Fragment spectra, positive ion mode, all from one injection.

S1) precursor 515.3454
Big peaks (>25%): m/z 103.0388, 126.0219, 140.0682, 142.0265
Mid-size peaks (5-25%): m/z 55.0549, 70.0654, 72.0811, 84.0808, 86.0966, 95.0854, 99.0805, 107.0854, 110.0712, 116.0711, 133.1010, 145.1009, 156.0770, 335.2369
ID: Best ion formula, uncertain: C28H48N2NaO5+. This ion alone may not settle the call. Estimated probability 0.57. Observed at 201 s.
Annotated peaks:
- 145.1009 = C11H13+
- 142.0265 = C7H5NNaO+
- 140.0682 = C5H11NNaO2+
- 133.1010 = C10H13+
- 116.0711 = C5H10NO2+
- 107.0854 = C8H11+
- 103.0388 = C4H7O3+
- 99.0805 = C6H11O+
- 95.0854 = C7H11+
- 86.0966 = C5H12N+
- 84.0808 = C5H10N+
- 72.0811 = C4H10N+
- 70.0654 = C4H8N+
- 55.0549 = C4H7+

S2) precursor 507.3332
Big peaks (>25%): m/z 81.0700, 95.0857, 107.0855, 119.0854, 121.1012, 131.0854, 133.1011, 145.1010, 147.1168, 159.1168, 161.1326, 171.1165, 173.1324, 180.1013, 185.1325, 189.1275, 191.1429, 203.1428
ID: Fragments with one fitting formula: 173.1324 C13H17+, 171.1165 C13H15+, 161.1326 C12H17+, 159.1168 C12H15+, 147.1168 C11H15+, 145.1010 C11H13+, 133.1011 C10H13+, 131.0854 C10H11+, 119.0854 C9H11+, 107.0855 C8H11+, 95.0857 C7H11+, 81.0700 C6H9+. Observed at 199 s.

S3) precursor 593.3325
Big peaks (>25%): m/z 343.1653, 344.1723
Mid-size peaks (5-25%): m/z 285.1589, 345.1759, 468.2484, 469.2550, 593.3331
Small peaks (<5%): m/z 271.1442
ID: Likely formula C33H44N4O6 ([M+H]+, ion C33H45N4O6+). Estimated probability 0.74. Observed at 196 s.
Structure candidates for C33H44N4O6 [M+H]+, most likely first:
- CCC1=C(C)C(Cc2[nH]c(C=C3N=C(CC4NC(=O)C(C)C4CC)C(C)=C3CCC(=O)O)c(CCC(=O)O)c2C)NC1=O (in silico): 16%
- other: 84%
Annotated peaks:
- 593.3331 = C33H45N4O6+ (precursor)
- 468.2484 = C26H34N3O5+ loss of C7H11NO
- 344.1723 = C19H24N2O4+•
- 343.1653 = C19H23N2O4+
- 285.1589 = C17H21N2O2+

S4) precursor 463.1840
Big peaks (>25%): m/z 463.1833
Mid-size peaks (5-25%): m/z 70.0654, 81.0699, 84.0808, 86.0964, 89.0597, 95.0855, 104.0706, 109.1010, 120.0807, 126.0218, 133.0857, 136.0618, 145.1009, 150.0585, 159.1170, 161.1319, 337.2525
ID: Tentatively Diferuloyl putrescine, COc1cc(C=CC(=O)NCCCCNC(=O)C=Cc2ccc(O)c(OC)c2)ccc1O (C24H28N2O6, [M+Na]+). A better scan would help confirm this. Estimated probability 0.61. Observed at 195 s.
Structure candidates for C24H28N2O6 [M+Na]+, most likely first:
- Diferuloyl putrescine, COc1cc(C=CC(=O)NCCCCNC(=O)C=Cc2ccc(O)c(OC)c2)ccc1O: 61%
- COc1ccc(C=CC(=O)NCCCCNC(=O)C=Cc2ccc(OC)c(O)c2)cc1O: 4%
- other: 35%
Annotated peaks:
- 463.1833 = C24H28N2NaO6+ (precursor)
- 161.1319 = C12H17+
- 159.1170 = C12H15+
- 145.1009 = C11H13+
- 120.0807 = C8H10N+
- 109.1010 = C8H13+
- 104.0706 = C4H10NO2+
- 95.0855 = C7H11+
- 86.0964 = C5H12N+
- 84.0808 = C5H10N+
- 81.0699 = C6H9+
- 70.0654 = C4H8N+

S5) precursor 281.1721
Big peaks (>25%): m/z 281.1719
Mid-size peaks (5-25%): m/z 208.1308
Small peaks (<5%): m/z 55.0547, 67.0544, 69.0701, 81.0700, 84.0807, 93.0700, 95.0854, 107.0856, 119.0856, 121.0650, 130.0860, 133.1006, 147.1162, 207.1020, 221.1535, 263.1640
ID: Fragments with one fitting formula: 147.1162 C11H15+, 95.0854 C7H11+, 84.0807 C5H10N+, 81.0700 C6H9+, 69.0701 C5H9+, 67.0544 C5H7+, 55.0547 C4H7+. Ranked ion formulas (unconfirmed): C10H26N4O3P+ (score 0.34, explains 93%). Observed at 199 s.

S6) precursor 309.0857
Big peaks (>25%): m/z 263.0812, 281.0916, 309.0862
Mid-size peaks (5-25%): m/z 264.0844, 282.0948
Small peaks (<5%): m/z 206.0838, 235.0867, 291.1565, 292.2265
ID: Likely Flazin, O=C(O)c1cc2c([nH]c3ccccc32)c(-c2ccc(CO)o2)n1 (C17H12N2O4, [M+H]+). Estimated probability 0.75. Observed at 197 s.
Structure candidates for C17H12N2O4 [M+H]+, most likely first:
- Flazin, O=C(O)c1cc2c([nH]c3ccccc32)c(-c2ccc(CO)o2)n1: 75%
- other: 25%
Annotated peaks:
- 309.0862 = C17H13N2O4+ (precursor)
- 281.0916 = C16H13N2O3+ loss of CO
- 263.0812 = C16H11N2O2+ loss of CH2O2

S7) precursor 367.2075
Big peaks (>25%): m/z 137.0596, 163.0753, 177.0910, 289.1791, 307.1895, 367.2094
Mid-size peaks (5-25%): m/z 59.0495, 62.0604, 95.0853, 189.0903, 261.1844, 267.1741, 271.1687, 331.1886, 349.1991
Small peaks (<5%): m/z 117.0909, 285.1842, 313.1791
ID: Best ion formula, uncertain: C18H32NaO6+. A better scan would help confirm this. Estimated probability 0.73. Observed at 200 s.
Annotated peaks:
- 367.2094 = C18H32NaO6+ (precursor)
- 349.1991 = C18H30NaO5+ loss of H2O
- 289.1791 = C18H25O3+ loss of H7NaO3
- 271.1687 = C18H23O2+ loss of H9NaO4
- 261.1844 = C17H25O2+ loss of CH7NaO4
- 189.0903 = C12H13O2+ loss of C6H19NaO4
- 177.0910 = C11H13O2+ loss of C7H19NaO4
- 163.0753 = C10H11O2+
- 137.0596 = C8H9O2+
- 117.0909 = C6H13O2+
- 95.0853 = C7H11+
- 59.0495 = C3H7O+

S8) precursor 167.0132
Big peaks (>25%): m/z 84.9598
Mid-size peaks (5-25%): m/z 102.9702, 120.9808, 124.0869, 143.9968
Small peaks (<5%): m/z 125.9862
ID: Likely inorganic or metal-containing ion. Estimated probability 0.80. Observed at 200 s.

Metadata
Organism: Mus musculus
Mass spectrometer: Q Exactive
Preparation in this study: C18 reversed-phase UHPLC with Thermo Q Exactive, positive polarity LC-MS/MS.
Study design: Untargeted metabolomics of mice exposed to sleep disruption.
Strain: C57BL/6N
Method: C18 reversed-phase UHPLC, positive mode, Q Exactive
Treatment: sleep disruption (group not specified)
Title: ONR MouseStudy
Keywords: Sleep disruption
Accession: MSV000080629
